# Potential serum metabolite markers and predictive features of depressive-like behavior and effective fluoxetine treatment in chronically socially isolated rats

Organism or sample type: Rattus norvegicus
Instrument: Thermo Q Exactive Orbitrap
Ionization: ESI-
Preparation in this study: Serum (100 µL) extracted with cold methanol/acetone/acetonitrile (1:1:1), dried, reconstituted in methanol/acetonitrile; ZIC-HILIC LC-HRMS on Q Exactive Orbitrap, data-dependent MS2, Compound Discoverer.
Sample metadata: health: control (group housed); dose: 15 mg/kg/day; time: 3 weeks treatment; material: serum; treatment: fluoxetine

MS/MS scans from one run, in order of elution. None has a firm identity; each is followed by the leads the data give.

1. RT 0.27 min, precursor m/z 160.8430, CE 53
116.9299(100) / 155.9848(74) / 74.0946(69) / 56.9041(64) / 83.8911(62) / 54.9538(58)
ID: Likely inorganic or metal-containing ion. The spectrum may be mixed.

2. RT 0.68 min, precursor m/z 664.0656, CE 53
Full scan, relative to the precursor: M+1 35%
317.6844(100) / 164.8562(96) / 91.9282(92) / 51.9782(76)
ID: Likely inorganic or metal-containing ion.

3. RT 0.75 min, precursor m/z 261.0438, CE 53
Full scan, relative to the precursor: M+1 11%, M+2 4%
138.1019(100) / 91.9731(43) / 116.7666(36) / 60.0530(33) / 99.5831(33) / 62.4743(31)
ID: Ion formula probably C10H13O6S-. This scan alone may not settle the call. Much of the strong signal is not assigned to this ion.

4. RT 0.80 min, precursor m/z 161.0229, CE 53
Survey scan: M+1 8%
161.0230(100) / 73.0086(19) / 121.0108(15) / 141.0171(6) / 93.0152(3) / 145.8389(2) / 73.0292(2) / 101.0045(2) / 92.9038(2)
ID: Mass differences fit HF to 141.0171.

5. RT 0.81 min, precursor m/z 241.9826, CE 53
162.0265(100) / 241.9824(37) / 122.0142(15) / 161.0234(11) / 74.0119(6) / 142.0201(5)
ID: Mass differences fit SO3 to 162.0265. Ion formula probably C7H4F3O4S-. The selected precursor is its M+1 isotope peak.

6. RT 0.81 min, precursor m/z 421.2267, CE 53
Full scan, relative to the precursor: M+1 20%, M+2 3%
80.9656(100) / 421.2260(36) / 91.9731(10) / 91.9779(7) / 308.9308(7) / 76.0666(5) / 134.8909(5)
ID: Likely formula C20H38O7S ([M-H]-, ion C20H37O7S-). This scan alone may not settle the call.
Candidates for C20H38O7S [M-H]-, with the chance of each: Docusate, CCCCC(CC)COC(=O)CC(C(=O)OCC(CC)CCCC)S(=O)(=O)O, p=39% | 1,4-dioctoxy-1,4-dioxobutane-2-sulfonic acid, CCCCCCCCOC(=O)CC(C(=O)OCCCCCCCC)S(=O)(=O)O, p=12% | 1,4-di(octan-2-yloxy)-1,4-dioxobutane-2-sulfonic acid, CCCCCCC(C)OC(=O)CC(C(=O)OC(C)CCCCCC)S(=O)(=O)O, p=3% | none of these, p=46%

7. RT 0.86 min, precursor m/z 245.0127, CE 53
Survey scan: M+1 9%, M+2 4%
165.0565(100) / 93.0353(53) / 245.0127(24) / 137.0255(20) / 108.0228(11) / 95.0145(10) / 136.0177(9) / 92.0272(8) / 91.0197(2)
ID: Mass differences fit SO3 to 165.0565. [M-H]- of C9H10O6S; a weak lead is ethyl 4-hydroxybenzoate sulfate, CCOC(=O)c1ccc(OS(=O)(=O)O)cc1 or something close to it.
Candidates for C9H10O6S [M-H]-, with the chance of each: ethyl 4-hydroxybenzoate sulfate, CCOC(=O)c1ccc(OS(=O)(=O)O)cc1, p=44% | none of these, p=56%

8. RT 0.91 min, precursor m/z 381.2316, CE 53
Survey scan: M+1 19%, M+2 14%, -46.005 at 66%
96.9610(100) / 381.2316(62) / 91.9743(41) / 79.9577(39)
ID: Ion formula C18H37O6S-; adduct and structure open. Class: Organic sulfuric acids and derivatives. This scan alone may not settle the call.

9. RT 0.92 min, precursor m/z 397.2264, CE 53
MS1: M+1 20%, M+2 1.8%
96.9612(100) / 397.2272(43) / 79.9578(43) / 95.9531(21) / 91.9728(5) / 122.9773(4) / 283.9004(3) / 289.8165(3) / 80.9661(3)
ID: [M-H]- of C18H38O7S; a weak lead is 2-[2-(2-dodecoxyethoxy)ethoxy]ethyl hydrogen sulfate, CCCCCCCCCCCCOCCOCCOCCOS(=O)(=O)O or something close to it. Class: Organic sulfuric acids and derivatives.
Candidates for C18H38O7S [M-H]-, with the chance of each: 2-[2-(2-dodecoxyethoxy)ethoxy]ethyl hydrogen sulfate, CCCCCCCCCCCCOCCOCCOCCOS(=O)(=O)O, p=57% | none of these, p=43%

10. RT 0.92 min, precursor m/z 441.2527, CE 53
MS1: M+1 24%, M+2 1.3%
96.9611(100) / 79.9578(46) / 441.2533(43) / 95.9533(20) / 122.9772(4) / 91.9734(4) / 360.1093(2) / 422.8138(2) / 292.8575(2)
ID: [M-H]- of C20H42O8S; a weak lead is CCCCCCCCCCCCOCCOCCOCCOCCOS(=O)(=O)O or something close to it.
Candidates for C20H42O8S [M-H]-, with the chance of each: CCCCCCCCCCCCOCCOCCOCCOCCOS(=O)(=O)O, p=57% | none of these, p=43%

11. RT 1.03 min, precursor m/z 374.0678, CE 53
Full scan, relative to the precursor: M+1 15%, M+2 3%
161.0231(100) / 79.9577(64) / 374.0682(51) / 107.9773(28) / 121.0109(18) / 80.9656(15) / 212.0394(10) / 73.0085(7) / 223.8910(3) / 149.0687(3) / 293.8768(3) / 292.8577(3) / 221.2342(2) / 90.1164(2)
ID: Not annotated.

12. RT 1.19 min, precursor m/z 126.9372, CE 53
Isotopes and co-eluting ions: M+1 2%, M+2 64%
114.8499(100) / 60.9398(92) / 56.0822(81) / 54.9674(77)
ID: Likely inorganic or metal-containing ion.

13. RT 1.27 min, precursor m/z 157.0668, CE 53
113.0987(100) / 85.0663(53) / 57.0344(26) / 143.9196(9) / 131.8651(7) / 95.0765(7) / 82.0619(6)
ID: Unknown. The spectrum may be mixed.

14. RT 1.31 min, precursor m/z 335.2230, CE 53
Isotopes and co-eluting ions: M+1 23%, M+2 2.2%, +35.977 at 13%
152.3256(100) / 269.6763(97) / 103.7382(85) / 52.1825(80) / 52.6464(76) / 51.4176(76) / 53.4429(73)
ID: Ion formula probably C20H31O4-. This scan alone may not settle the call. Much of the strong signal is not assigned to this ion.

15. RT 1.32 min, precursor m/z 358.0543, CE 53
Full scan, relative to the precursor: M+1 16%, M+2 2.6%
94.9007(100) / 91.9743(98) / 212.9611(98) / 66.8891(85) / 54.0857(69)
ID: Likely inorganic or metal-containing ion.

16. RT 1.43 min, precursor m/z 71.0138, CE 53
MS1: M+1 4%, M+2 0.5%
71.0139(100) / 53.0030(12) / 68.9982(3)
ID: Mass differences fit H2O to 53.0030. Likely formula C3H4O2 ([M-H]-, ion C3H3O2-).
Candidates for C3H4O2 [M-H]-, with the chance of each: Acrylic acid, C=CC(=O)O, p=43% | Malondialdehyde, O=CCC=O, p=11% | 2-Hydroxyprop-2-enal, C=C(O)C=O, p=9% | cycloprop-2-ene-1,2-diol, OC1=CC1O, p=7% | 3-methylideneoxiran-2-ol, C=C1OC1O, p=5% | none of these, p=25%

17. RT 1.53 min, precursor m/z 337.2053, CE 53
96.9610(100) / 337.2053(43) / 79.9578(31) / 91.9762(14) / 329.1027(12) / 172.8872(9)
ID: [M-H]- of C16H34O5S; probably 2-tetradecoxyethyl hydrogen sulfate, CCCCCCCCCCCCCCOCCOS(=O)(=O)O or a near isomer. Class: Organic sulfuric acids and derivatives. This scan alone may not settle the call.
Candidates for C16H34O5S [M-H]-, with the chance of each: 2-tetradecoxyethyl hydrogen sulfate, CCCCCCCCCCCCCCOCCOS(=O)(=O)O, p=73% | none of these, p=27%

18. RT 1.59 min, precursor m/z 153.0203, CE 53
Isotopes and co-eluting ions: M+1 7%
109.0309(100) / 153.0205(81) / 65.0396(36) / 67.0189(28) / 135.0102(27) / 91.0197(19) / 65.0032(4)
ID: Mass differences fit H2O to 135.0102, CO2 to 109.0309. Likely formula C7H6O4 ([M-H]-, ion C7H5O4-).

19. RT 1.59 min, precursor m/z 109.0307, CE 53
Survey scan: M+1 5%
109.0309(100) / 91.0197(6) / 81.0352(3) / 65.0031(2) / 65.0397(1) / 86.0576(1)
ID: Mass differences fit H2O to 91.0197, CO to 81.0352.

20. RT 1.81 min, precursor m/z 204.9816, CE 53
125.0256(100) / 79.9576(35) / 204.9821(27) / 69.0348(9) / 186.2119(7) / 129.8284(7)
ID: Mass differences fit SO3 to 125.0256. Likely formula C6H6O6S ([M-H]-, ion C6H5O6S-). Class: Organic sulfuric acids and derivatives. This scan alone may not settle the call.
Candidates for C6H6O6S [M-H]-, with the chance of each: Pyrogallol-2-O-sulfate, O=S(=O)(O)Oc1c(O)cccc1O, p=5% | 4-hydroxycatechol sulfate, O=S(=O)(O)Oc1cc(O)ccc1O, p=5% | Pyrogallol-1-O-sulphate, O=S(=O)(O)Oc1cccc(O)c1O, p=3% | (3,4-dihydroxyphenyl) hydrogen sulfate, O=S(=O)(O)Oc1ccc(O)c(O)c1 (in silico), p=3% | none of these, p=84%

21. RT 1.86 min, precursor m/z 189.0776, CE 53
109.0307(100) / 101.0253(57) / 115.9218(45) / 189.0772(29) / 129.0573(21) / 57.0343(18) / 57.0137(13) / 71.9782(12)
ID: No annotation. The spectrum may be mixed.

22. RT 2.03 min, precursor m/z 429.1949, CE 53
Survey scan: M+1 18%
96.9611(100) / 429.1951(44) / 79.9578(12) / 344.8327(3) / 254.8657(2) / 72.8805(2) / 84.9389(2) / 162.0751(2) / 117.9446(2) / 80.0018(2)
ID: Likely formula C21H34O7S ([M-H]-, ion C21H33O7S-). This scan alone may not settle the call.
Candidates for C21H34O7S [M-H]-, with the chance of each: ptilosteroid C, C=CC1CC(O)C2C3CCC4C(O)C(O)C(OS(=O)(=O)O)CC4(C)C3CCC12C, p=10% | Ptilosteroid B, C=CC1C(O)CC2C3CCC4C(O)C(O)C(OS(=O)(=O)O)CC4(C)C3CCC12C, p=10% | none of these, p=80%

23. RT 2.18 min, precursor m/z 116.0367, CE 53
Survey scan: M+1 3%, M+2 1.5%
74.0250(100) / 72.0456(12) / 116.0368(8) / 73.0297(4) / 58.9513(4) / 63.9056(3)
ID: Unassigned.

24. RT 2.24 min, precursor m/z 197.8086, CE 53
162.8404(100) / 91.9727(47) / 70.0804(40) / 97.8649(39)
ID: Likely inorganic or metal-containing ion.

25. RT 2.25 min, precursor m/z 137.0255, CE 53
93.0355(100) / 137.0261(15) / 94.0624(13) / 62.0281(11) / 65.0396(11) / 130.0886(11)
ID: Mass differences fit CO2 to 93.0355.

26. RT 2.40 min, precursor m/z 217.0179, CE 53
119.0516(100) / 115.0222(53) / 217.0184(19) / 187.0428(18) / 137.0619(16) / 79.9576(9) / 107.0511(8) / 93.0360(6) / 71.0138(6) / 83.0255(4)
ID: Ion formula probably C8H9O5S-. The spectrum may be mixed.

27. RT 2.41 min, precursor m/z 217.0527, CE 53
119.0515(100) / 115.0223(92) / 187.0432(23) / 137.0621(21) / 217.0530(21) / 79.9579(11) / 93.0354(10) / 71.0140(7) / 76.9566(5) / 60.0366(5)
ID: Unassigned. The spectrum may be mixed.

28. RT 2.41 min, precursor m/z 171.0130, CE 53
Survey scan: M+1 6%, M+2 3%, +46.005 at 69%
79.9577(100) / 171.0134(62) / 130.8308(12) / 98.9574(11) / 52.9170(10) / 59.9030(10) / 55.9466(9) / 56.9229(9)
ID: Likely inorganic or metal-containing ion.

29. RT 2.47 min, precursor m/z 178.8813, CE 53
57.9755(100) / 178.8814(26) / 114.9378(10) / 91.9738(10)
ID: Likely inorganic or metal-containing ion. This scan alone may not settle the call.
